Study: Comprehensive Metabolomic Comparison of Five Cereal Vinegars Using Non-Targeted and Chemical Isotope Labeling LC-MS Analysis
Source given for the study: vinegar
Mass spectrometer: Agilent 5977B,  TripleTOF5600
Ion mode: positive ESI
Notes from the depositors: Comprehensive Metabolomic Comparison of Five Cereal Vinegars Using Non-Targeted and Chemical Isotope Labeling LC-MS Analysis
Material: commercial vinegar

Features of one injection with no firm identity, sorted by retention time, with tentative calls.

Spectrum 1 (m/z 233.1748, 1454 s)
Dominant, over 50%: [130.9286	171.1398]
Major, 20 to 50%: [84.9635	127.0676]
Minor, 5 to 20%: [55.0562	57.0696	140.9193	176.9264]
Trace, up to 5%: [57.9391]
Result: Ion C12H25O4+, likely [M+H]+ of C12H24O4; structure open. Much of the strong signal is not assigned to this ion.

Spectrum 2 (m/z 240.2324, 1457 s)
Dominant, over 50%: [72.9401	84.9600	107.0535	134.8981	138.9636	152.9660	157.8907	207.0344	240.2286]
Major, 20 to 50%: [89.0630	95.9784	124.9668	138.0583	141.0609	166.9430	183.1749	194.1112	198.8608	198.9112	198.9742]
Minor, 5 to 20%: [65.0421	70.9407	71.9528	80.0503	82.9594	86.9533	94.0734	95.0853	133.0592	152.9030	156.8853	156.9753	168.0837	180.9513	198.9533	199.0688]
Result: By mass alone: 95.0853 C7H11+. No formula scored well. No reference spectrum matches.

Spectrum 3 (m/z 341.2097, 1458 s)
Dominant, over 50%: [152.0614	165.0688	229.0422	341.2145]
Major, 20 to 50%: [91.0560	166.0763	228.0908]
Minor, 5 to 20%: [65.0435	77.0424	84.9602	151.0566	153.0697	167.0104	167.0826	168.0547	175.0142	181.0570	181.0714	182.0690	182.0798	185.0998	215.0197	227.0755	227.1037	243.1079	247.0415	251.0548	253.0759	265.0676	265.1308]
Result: Tentative composition C20H30NaO3+. This ion alone may not settle the call.
